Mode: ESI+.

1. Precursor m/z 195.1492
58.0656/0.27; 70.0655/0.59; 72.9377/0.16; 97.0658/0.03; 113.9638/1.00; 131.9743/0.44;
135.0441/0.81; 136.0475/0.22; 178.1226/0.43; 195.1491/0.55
C11H19N2O+; most likely C11H15NO as [M+NH4]+. No structure assigned. Elutes at 1.2 min.

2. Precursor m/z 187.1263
83.0861/0.11 = C6H11+; 88.0216/1.00 = C3H6NS+ loss of C6H13N; 146.0605/0.26; 187.1266/0.33 = precursor
C9H19N2S+; most likely C9H18N2S as [M+H]+. No structure assigned. Elutes at 1.3 min.
Chance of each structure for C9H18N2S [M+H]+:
CSCC(N)=NC1CCCCC1 (in silico) 0.04
N,4-diethyl-4-methyl-1,3-thiazinan-2-imine, CCN=C1NC(C)(CC)CCS1 0.04
3-butyl-2,3,6,7-tetrahydro-1,4-thiazepin-5-amine, CCCCC1CSCCC(N)=N1 0.03
not listed 0.89

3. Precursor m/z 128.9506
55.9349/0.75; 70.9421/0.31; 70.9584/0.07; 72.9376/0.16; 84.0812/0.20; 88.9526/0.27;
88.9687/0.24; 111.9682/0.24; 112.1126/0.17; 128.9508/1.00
Likely inorganic or metal-containing ion. Elutes at 1.3 min.

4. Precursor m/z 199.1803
55.0868/0.05; 74.0966/1.00 = C4H12N+; 83.1079/0.06; 98.0601/0.07 = C5H8NO+; 100.0757/0.50 = C5H10NO+ loss of C6H13N; 109.0651/0.07 = C7H9O+ loss of C4H14N2;
146.9617/0.10; 199.1798/0.44 = precursor
C11H23N2O+; most likely C11H22N2O as [M+H]+. No structure assigned. Elutes at 1.3 min.
Chance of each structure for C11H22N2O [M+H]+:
3-cyclohexyl-1,1-diethylurea, CCN(CC)C(=O)NC1CCCCC1 0.36
not listed 0.64

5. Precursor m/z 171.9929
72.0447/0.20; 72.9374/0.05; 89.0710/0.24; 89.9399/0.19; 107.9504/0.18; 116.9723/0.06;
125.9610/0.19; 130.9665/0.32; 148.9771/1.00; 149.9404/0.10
Likely inorganic or metal-containing ion. Elutes at 1.3 min.

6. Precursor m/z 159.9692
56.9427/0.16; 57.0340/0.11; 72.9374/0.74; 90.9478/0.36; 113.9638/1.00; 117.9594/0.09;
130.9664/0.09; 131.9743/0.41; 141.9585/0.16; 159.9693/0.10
Likely inorganic or metal-containing ion. Elutes at 1.4 min.

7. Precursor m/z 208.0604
65.0340/0.02; 84.9598/0.34; 102.9701/0.04; 107.0857/0.03; 125.9864/0.05; 143.9971/0.06;
149.0598/0.15 = C9H9O2+ loss of CHNO2; 149.1074/0.09; 162.0550/1.00 = C9H8NO2+ loss of CH2O2; 208.0606/0.16 = precursor
C10H10NO4+; most likely C10H9NO4 as [M+H]+. No structure assigned. Elutes at 1.5 min.

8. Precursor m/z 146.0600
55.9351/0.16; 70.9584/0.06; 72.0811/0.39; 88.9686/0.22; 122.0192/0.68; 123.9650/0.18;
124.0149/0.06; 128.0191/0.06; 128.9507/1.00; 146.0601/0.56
Ion formula C9H8NO+; adduct and structure open. This scan alone may not settle the call. Much of the strong signal is not assigned to this ion. Elutes at 1.5 min.

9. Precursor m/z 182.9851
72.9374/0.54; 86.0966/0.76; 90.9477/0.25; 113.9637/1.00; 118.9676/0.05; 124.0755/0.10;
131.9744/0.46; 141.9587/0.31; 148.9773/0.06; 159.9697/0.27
Likely inorganic or metal-containing ion. Elutes at 1.6 min.

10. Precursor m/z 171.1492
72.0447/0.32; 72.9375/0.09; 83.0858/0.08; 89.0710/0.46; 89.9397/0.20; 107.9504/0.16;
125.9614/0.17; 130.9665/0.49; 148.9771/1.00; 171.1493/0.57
Ion formula probably C9H19N2O+. Much of the strong signal is not assigned to this ion. Elutes at 1.6 min.

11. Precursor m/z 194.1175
58.0656/0.18 = C3H8N+; 71.9522/0.01; 89.9471/0.01; 107.0492/0.01; 111.9686/0.02; 130.9886/0.01;
135.0441/0.59 = C8H7O2+ loss of C3H9N; 136.0472/0.01; 170.9736/0.01; 194.1177/1.00 = precursor
[M]+ of C11H16NO2; a weak lead is (4-carboxyphenyl)methyl-trimethylazanium, C[N+](C)(C)Cc1ccc(C(=O)O)cc1 or something close to it. Elutes at 1.6 min.
Chance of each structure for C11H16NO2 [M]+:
(4-carboxyphenyl)methyl-trimethylazanium, C[N+](C)(C)Cc1ccc(C(=O)O)cc1 0.48
(3-carboxyphenyl)methyl-trimethylazanium, C[N+](C)(C)Cc1cccc(C(=O)O)c1 0.06
not listed 0.46

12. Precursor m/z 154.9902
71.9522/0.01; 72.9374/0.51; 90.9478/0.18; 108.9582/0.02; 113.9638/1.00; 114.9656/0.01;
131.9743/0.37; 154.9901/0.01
Likely inorganic or metal-containing ion. Elutes at 1.6 min.

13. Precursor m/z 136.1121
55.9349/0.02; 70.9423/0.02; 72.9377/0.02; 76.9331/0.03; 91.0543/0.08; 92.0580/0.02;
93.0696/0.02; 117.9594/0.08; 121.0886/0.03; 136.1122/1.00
Ion formula C9H14N+; adduct and structure open. Elutes at 1.7 min.

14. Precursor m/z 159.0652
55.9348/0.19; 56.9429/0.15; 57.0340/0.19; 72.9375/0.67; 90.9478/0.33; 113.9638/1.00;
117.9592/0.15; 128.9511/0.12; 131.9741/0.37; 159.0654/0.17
Ion formula probably C7H11O4+. This spectrum alone may not be enough to confirm it. Much of the strong signal is not assigned to this ion. Elutes at 1.7 min.

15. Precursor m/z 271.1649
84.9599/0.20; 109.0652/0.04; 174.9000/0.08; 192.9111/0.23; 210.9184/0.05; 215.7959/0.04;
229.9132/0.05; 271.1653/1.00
Likely inorganic or metal-containing ion. This scan alone may not settle the call. Elutes at 1.8 min.

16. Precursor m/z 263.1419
56.0501/0.65 = C3H6N+; 63.9405/0.06; 79.0870/0.06; 104.0530/1.00 = C4H10NS+; 116.0712/0.10 = C5H10NO2+; 120.0809/0.09 = C8H10N+;
137.9336/0.07; 180.0486/0.07
C11H23N2O3S+; most likely C11H22N2O3S as [M+H]+. No structure assigned. Elutes at 1.8 min.
Chance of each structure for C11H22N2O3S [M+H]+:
methionylisoleucine, CCC(C)C(NC(=O)C(N)CCSC)C(=O)O 0.30
Met-Leu, CSCCC(N)C(=O)NC(CC(C)C)C(=O)O 0.17
not listed 0.53

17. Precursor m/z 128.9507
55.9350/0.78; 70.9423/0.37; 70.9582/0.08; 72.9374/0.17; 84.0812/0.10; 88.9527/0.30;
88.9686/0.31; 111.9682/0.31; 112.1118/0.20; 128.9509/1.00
Likely inorganic or metal-containing ion. Elutes at 1.8 min.

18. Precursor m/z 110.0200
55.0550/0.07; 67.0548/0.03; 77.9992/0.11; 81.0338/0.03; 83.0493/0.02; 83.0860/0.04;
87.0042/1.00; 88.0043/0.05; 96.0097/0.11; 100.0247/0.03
Probably not a sample metabolite as such: magnesium adduct ion, MgC2H4N3O+. This scan alone may not settle the call. Elutes at 1.8 min.

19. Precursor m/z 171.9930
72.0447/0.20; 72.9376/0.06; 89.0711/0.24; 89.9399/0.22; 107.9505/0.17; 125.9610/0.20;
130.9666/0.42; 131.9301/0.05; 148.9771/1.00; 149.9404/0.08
Likely inorganic or metal-containing ion. Elutes at 1.9 min.

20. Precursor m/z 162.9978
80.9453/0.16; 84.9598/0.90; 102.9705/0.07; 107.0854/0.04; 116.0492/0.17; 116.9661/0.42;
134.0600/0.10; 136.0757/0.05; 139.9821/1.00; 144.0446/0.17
Likely inorganic or metal-containing ion. Elutes at 1.9 min.

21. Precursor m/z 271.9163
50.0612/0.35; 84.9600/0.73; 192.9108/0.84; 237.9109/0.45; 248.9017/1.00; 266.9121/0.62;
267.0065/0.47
Likely inorganic or metal-containing ion. Elutes at 1.9 min.

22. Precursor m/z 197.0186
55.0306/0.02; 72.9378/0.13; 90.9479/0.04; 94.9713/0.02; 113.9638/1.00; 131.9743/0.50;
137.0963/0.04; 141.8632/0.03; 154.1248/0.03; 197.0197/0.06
Likely inorganic or metal-containing ion. Elutes at 2.0 min.

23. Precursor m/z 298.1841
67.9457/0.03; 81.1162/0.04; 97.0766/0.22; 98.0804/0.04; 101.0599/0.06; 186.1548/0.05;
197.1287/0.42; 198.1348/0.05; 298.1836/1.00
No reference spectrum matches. Formula: undetermined. Small ions: 101.0599 C5H9O2+, 97.0766 C5H9N2+. Elutes at 2.1 min.

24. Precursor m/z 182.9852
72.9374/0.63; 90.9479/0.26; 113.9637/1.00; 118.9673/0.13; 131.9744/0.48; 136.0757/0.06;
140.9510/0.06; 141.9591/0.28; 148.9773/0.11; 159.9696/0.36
Likely inorganic or metal-containing ion. Elutes at 2.1 min.

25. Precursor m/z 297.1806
55.0548/0.02 = C4H7+; 83.0494/0.01 = C5H7O+; 97.0761/0.10 = C5H9N2+; 101.0598/0.05 = C5H9O2+; 176.9379/0.01; 197.1288/0.14 = C10H17N2O2+;
203.9481/0.01; 232.9289/0.07; 250.9388/0.04; 297.1807/1.00 = precursor
Ion formula probably C15H25N2O4+. Another ion of the same compound would help confirm this. Elutes at 2.1 min.

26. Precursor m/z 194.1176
58.0657/0.19 = C3H8N+; 71.9522/0.05; 107.0490/0.03 = C7H7O+ loss of C4H9NO; 111.9683/0.04; 112.9783/0.01; 129.9790/0.01;
130.9885/0.01; 135.0441/0.63 = C8H7O2+ loss of C3H9N; 136.0473/0.03; 194.1177/1.00 = precursor
[M]+ of C11H16NO2; a weak lead is (4-carboxyphenyl)methyl-trimethylazanium, C[N+](C)(C)Cc1ccc(C(=O)O)cc1 or something close to it. Elutes at 2.1 min.
Chance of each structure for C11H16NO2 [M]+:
(4-carboxyphenyl)methyl-trimethylazanium, C[N+](C)(C)Cc1ccc(C(=O)O)cc1 0.48
(3-carboxyphenyl)methyl-trimethylazanium, C[N+](C)(C)Cc1cccc(C(=O)O)c1 0.06
not listed 0.46

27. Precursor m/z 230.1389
70.0656/0.08 = C4H8N+; 72.0810/0.12 = C4H10N+; 102.1171/0.07; 156.1020/1.00 = C8H14NO2+ loss of C3H6O2; 174.1127/0.85 = C8H16NO3+ loss of C3H4O; 192.9097/0.08;
201.2095/0.08; 230.1391/0.33 = precursor
Ion formula probably C11H20NO4+. Another ion of the same compound would help confirm this. Elutes at 2.1 min.

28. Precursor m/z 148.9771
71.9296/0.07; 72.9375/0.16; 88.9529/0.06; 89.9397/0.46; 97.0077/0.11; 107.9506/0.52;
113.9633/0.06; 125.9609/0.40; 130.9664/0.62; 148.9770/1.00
Probably not a sample metabolite as such: iron adduct ion, FeC2H7NO3+. Elutes at 2.1 min.

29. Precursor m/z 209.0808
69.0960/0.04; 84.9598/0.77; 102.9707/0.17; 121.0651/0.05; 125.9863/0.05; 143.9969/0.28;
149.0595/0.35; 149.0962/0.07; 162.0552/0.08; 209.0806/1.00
Ion formula probably C11H13O4+. This scan alone may not settle the call. Elutes at 2.1 min.

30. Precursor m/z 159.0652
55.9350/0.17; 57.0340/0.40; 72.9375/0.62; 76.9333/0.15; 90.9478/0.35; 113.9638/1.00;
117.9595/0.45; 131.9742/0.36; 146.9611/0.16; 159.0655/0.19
Ion formula probably C7H11O4+. This spectrum alone may not be enough to confirm it. Much of the strong signal is not assigned to this ion. Elutes at 2.2 min.

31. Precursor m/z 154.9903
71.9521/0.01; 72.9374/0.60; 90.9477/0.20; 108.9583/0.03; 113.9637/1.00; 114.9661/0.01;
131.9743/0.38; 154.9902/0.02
Likely inorganic or metal-containing ion. Elutes at 2.2 min.

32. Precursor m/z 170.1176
85.0650/0.32 = C5H9O+ loss of C4H7NO; 89.0711/0.17; 95.0856/0.26 = C7H11+ loss of C2H5NO2; 110.0601/0.50 = C6H8NO+ loss of C3H8O; 110.0965/0.18 = C7H12N+ loss of C2H4O2; 128.9508/1.00;
138.0914/0.54 = C8H12NO+ loss of CH4O; 140.1069/0.27 = C8H14NO+ loss of CH2O; 146.9614/0.75; 170.1175/0.43 = precursor
C9H16NO2+; most likely C9H15NO2 as [M+H]+. No structure assigned. Elutes at 2.2 min.

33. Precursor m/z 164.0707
93.0702/0.03 = C7H9+ loss of C2HNO2; 100.0247/0.16; 107.0492/0.05 = C7H7O+ loss of C2H3NO; 118.0354/0.05; 119.0856/0.04; 136.0757/0.35 = C8H10NO+ loss of CO;
137.0964/0.05; 139.9822/0.05; 146.0602/0.04 = C9H8NO+ loss of H2O; 164.0707/1.00 = precursor
Ion formula C9H10NO2+; adduct and structure open. This scan alone may not settle the call. Elutes at 2.3 min.

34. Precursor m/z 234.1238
147.0807/0.03; 171.0928/0.05 = C11H11N2+ loss of CH5NO2; 175.0754/0.03; 181.9752/0.02; 198.1024/0.19 = C12H12N3+ loss of 2 H2O; 216.0482/0.05;
216.1133/0.95 = C12H14N3O+ loss of H2O; 217.1176/0.03; 219.0355/0.04; 234.1236/1.00 = precursor
Ion formula probably C12H16N3O2+. Elutes at 2.3 min.

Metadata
Sample origin: Rattus norvegicus
Mass spectrometer: Q Exactive
Study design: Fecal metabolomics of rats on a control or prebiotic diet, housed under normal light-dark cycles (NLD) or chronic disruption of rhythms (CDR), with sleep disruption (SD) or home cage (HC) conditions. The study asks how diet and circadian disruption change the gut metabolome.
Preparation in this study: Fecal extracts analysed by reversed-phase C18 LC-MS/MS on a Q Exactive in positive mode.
Material: feces
Treatment: prebiotic diet
Setting: normal light-dark cycle
Title: ONR Primary - Rat - fecal
MassIVE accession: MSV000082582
